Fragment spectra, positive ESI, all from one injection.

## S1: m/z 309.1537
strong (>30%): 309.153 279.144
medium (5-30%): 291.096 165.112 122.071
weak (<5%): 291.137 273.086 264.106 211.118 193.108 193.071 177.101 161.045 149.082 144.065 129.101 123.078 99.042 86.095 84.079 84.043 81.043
Neutral losses: CH2O to 279.144. Fragments with one fitting formula: 165.112 C8H13N4+, 144.065 C6H10NO3+, 122.071 C6H8N3+. Ranked ion formulas (unconfirmed): C14H21N4O4+ 0.35. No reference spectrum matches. Elutes at 1.2 min.

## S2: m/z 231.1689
strong (>30%): 86.096 [C5H12N+ (loss of C6H11NO3)]
medium (5-30%): 231.169 [C11H23N2O3+ (precursor)]
weak (<5%): 185.164 [C10H21N2O+ (loss of CH2O2)] 132.101 [C6H14NO2+ (loss of C5H9NO)] 129.101 118.085 84.080
Tentatively H-Ile-Val-OH, CCC(C)C(N)C(=O)NC(C(=O)O)C(C)C or a related isomer (C11H22N2O3, [M+H]+). Class: Carboxylic acids and derivatives. Elutes at 1.3 min.
Chance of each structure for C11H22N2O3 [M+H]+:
  0.51 H-Ile-Val-OH, CCC(C)C(N)C(=O)NC(C(=O)O)C(C)C
  0.06 Leucylvaline, CC(C)CC(N)C(=O)NC(C(=O)O)C(C)C
  0.43 something else

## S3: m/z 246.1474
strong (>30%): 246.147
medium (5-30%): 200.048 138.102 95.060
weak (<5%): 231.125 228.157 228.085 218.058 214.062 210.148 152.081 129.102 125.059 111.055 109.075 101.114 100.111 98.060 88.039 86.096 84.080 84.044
Tentative composition C15H20NO2+. A better scan would help confirm this. Elutes at 1.4 min.

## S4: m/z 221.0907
strong (>30%): 221.092 [C11H13N2O3+ (precursor)] 175.085 [C10H11N2O+ (loss of CH2O2)] 158.059 [C10H8NO+ (loss of CH5NO2)]
medium (5-30%): 204.064 [C11H10NO3+ (loss of NH3)] 203.081 [C11H11N2O2+ (loss of H2O)] 157.075 [C10H9N2+ (loss of CH2O2 + H2O)] 132.044 [C8H6NO+ (loss of C3H7NO2)] 130.064 [C9H8N+ (loss of C2H5NO3)]
weak (<5%): 203.117 176.069 164.093 91.054
[M+H]+ of C11H12N2O3; best candidate, uncertain: Oxindolylalanine, NC(CC1C(=O)Nc2ccccc21)C(=O)O. Class: Indoles and derivatives. Elutes at 1.4 min.
Chance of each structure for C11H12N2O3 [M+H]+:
  0.64 Oxindolylalanine, NC(CC1C(=O)Nc2ccccc21)C(=O)O
  0.04 O=C(O)C1CC2c3ccccc3NOC2N1
  0.04 2-(3-amino-2-oxo-3,4-dihydro-1H-quinolin-4-yl)acetic acid, NC1C(=O)Nc2ccccc2C1CC(=O)O
  0.03 O=C(O)C1CC2(O)c3ccccc3NC2N1
  0.25 something else

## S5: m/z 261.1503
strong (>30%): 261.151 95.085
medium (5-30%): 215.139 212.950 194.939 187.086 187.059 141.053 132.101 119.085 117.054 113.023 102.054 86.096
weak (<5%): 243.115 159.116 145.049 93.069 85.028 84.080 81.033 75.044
Fragments with one fitting formula: 117.054 C5H9O3+, 95.085 C7H11+, 85.028 C4H5O2+, 81.033 C5H5O+, 75.044 C3H7O2+. No formula scored well. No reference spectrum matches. Elutes at 1.5 min.

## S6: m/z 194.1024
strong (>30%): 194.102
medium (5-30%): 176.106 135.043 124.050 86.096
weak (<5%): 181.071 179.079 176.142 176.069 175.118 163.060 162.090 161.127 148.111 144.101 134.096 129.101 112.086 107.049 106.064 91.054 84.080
Ion C8H12N5O+, likely [M+H]+ of C8H11N5O; structure open. Elutes at 1.5 min.

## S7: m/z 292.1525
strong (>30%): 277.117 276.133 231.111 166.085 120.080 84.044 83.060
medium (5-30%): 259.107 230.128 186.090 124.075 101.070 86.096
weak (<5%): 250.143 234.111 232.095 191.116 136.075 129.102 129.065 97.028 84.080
Ion C16H22NO4+, likely [M+H]+ of C16H21NO4; structure open. Some main peaks are unassigned, so the spectrum may be mixed. Elutes at 1.5 min.

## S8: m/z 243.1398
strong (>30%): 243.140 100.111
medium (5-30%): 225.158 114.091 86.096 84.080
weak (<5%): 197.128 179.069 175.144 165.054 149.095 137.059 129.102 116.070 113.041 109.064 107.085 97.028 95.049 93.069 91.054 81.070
Fragments with one fitting formula: 109.064 C7H9O+, 107.085 C8H11+, 97.028 C5H5O2+, 95.049 C6H7O+, 93.069 C7H9+, 81.070 C6H9+. No formula scored well. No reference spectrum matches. Elutes at 1.5 min.

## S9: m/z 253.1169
strong (>30%): 253.118 [C12H17N2O4+ (precursor)] 207.112 [C11H15N2O2+ (loss of CH2O2)] 166.085 [C9H12NO2+ (loss of C3H5NO2)] 120.080 [C8H10N+ (loss of C4H7NO4)]
medium (5-30%): 236.091 [C12H14NO4+ (loss of NH3)] 235.143 235.109 235.052 221.091 [C11H13N2O3+ (loss of CH4O)] 162.091 [C10H12NO+ (loss of C2H5NO3)] 86.096 [C5H12N+ (loss of C7H5NO4)] 84.080 [C5H10N+ (loss of C7H7NO4)]
weak (<5%): 208.983 208.096 [C11H14NO3+ (loss of CH3NO)] 149.059 [C9H9O2+ (loss of C3H8N2O2)] 131.048 129.101 [C6H13N2O+ (loss of C6H4O3)] 124.075 [C7H10NO+ (loss of C5H7NO3)] 119.085 95.049 [C6H7O+ (loss of C6H10N2O3)] 91.054 [C7H7+ (loss of C5H10N2O4)] 87.055 [C3H7N2O+ (loss of C9H10O3)]
[M+H]+ of C12H16N2O4; probably Ser-phe, NC(CO)C(=O)NC(Cc1ccccc1)C(=O)O or a near isomer. Class: Carboxylic acids and derivatives. Elutes at 1.6 min.
Chance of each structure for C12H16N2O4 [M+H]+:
  0.87 Ser-phe, NC(CO)C(=O)NC(Cc1ccccc1)C(=O)O
  0.13 something else

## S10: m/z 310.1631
strong (>30%): 310.162 [C16H24NO5+ (precursor)]
medium (5-30%): 236.126 [C13H18NO3+ (loss of C3H6O2)] 124.075 [C7H10NO+ (loss of C9H14O4)] 120.080 [C8H10N+ (loss of C8H14O5)]
weak (<5%): 293.111 292.190 292.153 [C16H22NO4+ (loss of H2O)] 292.120 292.080 278.137 [C15H20NO4+ (loss of CH4O)] 265.111 207.111 166.085 [C9H12NO2+ (loss of C7H12O3)] 143.070 [C7H11O3+ (loss of C9H13NO2)] 137.059 [C8H9O2+ (loss of C8H15NO3)] 136.075 [C8H10NO+ (loss of C8H14O4)] 109.064 [C7H9O+] 95.049 [C6H7O+] 93.069 [C7H9+] 86.096 [C5H12N+] 84.044 [C4H6NO+] 81.070 [C6H9+]
Tentative composition C16H24NO5+. Elutes at 1.7 min.

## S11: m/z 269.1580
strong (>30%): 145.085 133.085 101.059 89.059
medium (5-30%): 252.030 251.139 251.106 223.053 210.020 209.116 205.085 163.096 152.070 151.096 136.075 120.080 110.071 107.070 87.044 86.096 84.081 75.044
Fragments with one fitting formula: 163.096 C7H15O4+, 152.070 C8H10NO2+, 151.096 C6H15O4+, 133.085 C6H13O3+, 107.070 C4H11O3+, 101.059 C5H9O2+, 89.059 C4H9O2+, 87.044 C4H7O2+, 86.096 C5H12N+, 84.081 C5H10N+, 75.044 C3H7O2+. Often a marker: 133.085 (polyethylene glycol unit), 89.059 (polyethylene glycol unit); isomers are possible. No formula scored well. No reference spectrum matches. Elutes at 1.8 min.

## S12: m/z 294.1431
strong (>30%): 120.080 [C8H10N+ (loss of C6H10N2O4)]
medium (5-30%): 277.117 [C14H17N2O4+ (loss of NH3)] 276.159 276.132 [C14H18N3O3+ (loss of H2O)] 231.112 [C13H15N2O2+ (loss of CH5NO2)] 205.096 [C11H13N2O2+ (loss of C3H7NO2)] 177.101 [C10H13N2O+ (loss of C4H7NO3)] 166.085 [C9H12NO2+ (loss of C5H8N2O2)] 147.075 [C5H11N2O3+ (loss of C9H9NO)] 86.096 [C5H12N+] 84.044 [C4H6NO+] 83.060 [C4H7N2+]
weak (<5%): 276.195 234.148 230.127 186.090 136.075 129.102 124.075 101.070 90.054 [C3H8NO2+] 84.081
Tentatively Gln-Phe, NC(=O)CCC(N)C(=O)NC(Cc1ccccc1)C(=O)O or a related isomer (C14H19N3O4, [M+H]+). Class: Carboxylic acids and derivatives. Elutes at 1.8 min.
Chance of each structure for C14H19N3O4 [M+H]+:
  0.65 Gln-Phe, NC(=O)CCC(N)C(=O)NC(Cc1ccccc1)C(=O)O
  0.35 something else

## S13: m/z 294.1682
strong (>30%): 294.169 [C16H24NO4+ (precursor)] 120.080 [C8H10N+ (loss of C8H14O4)]
medium (5-30%): 277.117 276.132 231.111 205.096 177.101 166.085 [C9H12NO2+ (loss of C7H12O2)] 147.075 86.096 [C5H12N+] 84.044 [C4H6NO+] 83.060
weak (<5%): 276.159 [C16H22NO3+ (loss of H2O)] 230.153 220.095 217.095 186.090 129.102 124.075 96.080 90.055 [C3H8NO2+] 84.080
The ion is C16H24NO4+. A better scan would help confirm this. Elutes at 1.8 min.

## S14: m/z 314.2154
strong (>30%): 269.158 [C11H25O7+ (loss of C2H7N)] 116.070 101.059 [C5H9O2+] 89.059 [C4H9O2+]
medium (5-30%): 296.186 296.114 278.103 240.159 215.138 207.122 199.143 181.060 171.148 163.095 [C7H15O4+ (loss of C6H17NO3)] 151.096 [C6H15O4+ (loss of C7H17NO3)] 145.085 [C7H13O3+ (loss of C6H19NO4)] 133.085 [C6H13O3+ (loss of C7H19NO4)] 107.069 [C4H11O3+] 87.044 [C4H7O2+] 86.096 84.044 80.049
Tentative composition C13H32NO7+. Elutes at 1.9 min.

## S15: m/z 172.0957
strong (>30%): 172.096 [C8H14NO3+ (precursor)] 148.976 113.059 [C6H9O2+ (loss of C2H5NO)] 96.044 [C5H6NO+ (loss of C3H8O2)]
medium (5-30%): 154.085 [C8H12NO2+ (loss of H2O)] 153.995 130.965 125.960 112.075 [C6H10NO+ (loss of C2H4O2)] 110.059 [C6H8NO+ (loss of C2H6O2)] 107.950 98.059 [C5H8NO+ (loss of C3H6O2)] 95.049 [C6H7O+ (loss of C2H7NO2)] 89.939 85.064 [C5H9O+ (loss of C3H5NO2)]
weak (<5%): 154.121 131.069 [C6H11O3+ (loss of C2H3N)] 130.085 [C6H12NO2+ (loss of C2H2O)] 126.091 126.054 84.080 83.049 [C5H7O+ (loss of C3H7NO2)]
Tentative composition C8H14NO3+. Elutes at 1.9 min.

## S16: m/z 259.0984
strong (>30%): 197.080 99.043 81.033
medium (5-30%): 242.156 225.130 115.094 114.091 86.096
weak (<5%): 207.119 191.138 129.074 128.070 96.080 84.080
Fragments with one fitting formula: 99.043 C5H7O2+, 81.033 C5H5O+. No formula scored well. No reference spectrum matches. Elutes at 1.9 min.

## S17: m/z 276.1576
strong (>30%): 276.158 [C16H22NO3+ (precursor)]
weak (<5%): 259.106 258.149 231.169 216.137 [C14H18NO+ (loss of C2H4O2)] 214.142 212.146 188.142 [C13H18N+ (loss of C3H4O3)] 187.134 [C13H17N+•] 172.111 [C12H14N+ (loss of C4H8O3)] 159.091 145.088 [C10H11N+•] 144.080 [C10H10N+ (loss of C6H12O3)] 136.075 [C8H10NO+ (loss of C8H12O2)] 129.101 120.080 [C8H10N+ (loss of C8H12O3)] 116.070 [C5H10NO2+ (loss of C11H12O)] 113.963 98.059 [C5H8NO+ (loss of C11H14O2)] 86.096 [C5H12N+ (loss of C11H10O3)] 84.080 [C5H10N+ (loss of C11H12O3)] 84.044 [C4H6NO+ (loss of C12H16O2)]
The ion is C16H22NO3+. Elutes at 1.9 min.

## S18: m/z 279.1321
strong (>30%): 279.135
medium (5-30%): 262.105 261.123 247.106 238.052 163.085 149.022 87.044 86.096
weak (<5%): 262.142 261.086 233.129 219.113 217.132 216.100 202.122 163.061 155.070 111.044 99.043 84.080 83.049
Neutral losses: NH3 to 262.105, H2O to 261.123, CH4O to 247.106. Fragments with one fitting formula: 111.044 C6H7O2+, 99.043 C5H7O2+, 87.044 C4H7O2+, 86.096 C5H12N+, 84.080 C5H10N+, 83.049 C5H7O+. Often a marker: 86.096 (leucine or isoleucine immonium); isomers are possible. No formula scored well. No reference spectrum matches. Elutes at 2.0 min.

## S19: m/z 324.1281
strong (>30%): 163.060 [C7H7N4O+ (loss of C6H11NO4)]
medium (5-30%): 120.080 [C8H10N+]
weak (<5%): 306.142 279.107 [C12H15N4O4+ (loss of CH3NO)] 208.082 180.087 166.085 117.054 86.096
Ion C13H18N5O5+, likely [M+H]+ of C13H17N5O5; structure open. Class: Purine nucleosides. Elutes at 2.0 min.

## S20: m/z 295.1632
strong (>30%): 295.166 [C15H23N2O4+ (precursor)] 136.075 [C8H10NO+ (loss of C7H13NO3)] 86.096 [C5H12N+]
medium (5-30%): 277.117 231.112 [C13H15N2O2+ (loss of C2H8O2)] 182.080 [C9H12NO3+ (loss of C6H11NO)] 180.039 179.055 165.054 [C9H9O3+ (loss of C6H14N2O)]
weak (<5%): 277.153 259.107 249.157 227.174 166.085 129.101 120.080 119.048 84.080
Tentatively H-Leu-Tyr-OH, CC(C)CC(N)C(=O)NC(Cc1ccc(O)cc1)C(=O)O or a related isomer (C15H22N2O4, [M+H]+). Class: Carboxylic acids and derivatives. Elutes at 2.1 min.
Chance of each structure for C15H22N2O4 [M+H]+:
  0.54 H-Leu-Tyr-OH, CC(C)CC(N)C(=O)NC(Cc1ccc(O)cc1)C(=O)O
  0.11 Ile-Tyr, CCC(C)C(N)C(=O)NC(Cc1ccc(O)cc1)C(=O)O
  0.35 something else

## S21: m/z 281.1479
strong (>30%): 281.148 [C14H21N2O4+ (precursor)]
medium (5-30%): 263.137 [C14H19N2O3+ (loss of H2O)] 162.040 147.091 [C9H11N2+ (loss of C5H10O4)] 136.061
weak (<5%): 263.101 249.090 245.129 235.110 166.085 [C9H12NO2+ (loss of C5H9NO2)] 165.101 [C9H13N2O+ (loss of C5H8O3)] 140.069 [C7H10NO2+ (loss of C7H11NO2)] 129.101 [C6H13N2O+ (loss of C8H8O3)] 125.078 125.059 [C7H9O2+ (loss of C7H12N2O2)] 124.075 [C7H10NO+ (loss of C7H11NO3)] 120.080 [C8H10N+ (loss of C6H11NO4)] 120.065 [C4H10NO3+ (loss of C10H11NO)] 97.064 [C6H9O+ (loss of C8H12N2O3)] 86.096 [C5H12N+ (loss of C9H9NO4)] 84.080 [C5H10N+ (loss of C9H11NO4)] 84.044 [C4H6NO+ (loss of C10H15NO3)]
Tentative composition C14H21N2O4+. Elutes at 2.2 min.

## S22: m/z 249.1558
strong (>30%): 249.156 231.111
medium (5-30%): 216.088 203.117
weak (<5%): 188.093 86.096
The ion is C12H22N2NaO2+. This ion alone may not settle the call. Elutes at 2.2 min.

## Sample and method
Source given for the study: environmental samples
Mass spectrometer: Q Exactive
Study design: Non-targeted metabolomics of solid-phase extracted dissolved organic matter from seawater and sea spray aerosol produced in a marine aerosol reactor tank during induced phytoplankton blooms. Samples come from several bloom stages and blanks.
Preparation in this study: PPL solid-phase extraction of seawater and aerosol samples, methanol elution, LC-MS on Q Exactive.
Time: bloom 3
Extract: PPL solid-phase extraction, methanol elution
Material: seawater dissolved organic matter
Study: IIN - MART2018 Sea Spray Aerosol
MassIVE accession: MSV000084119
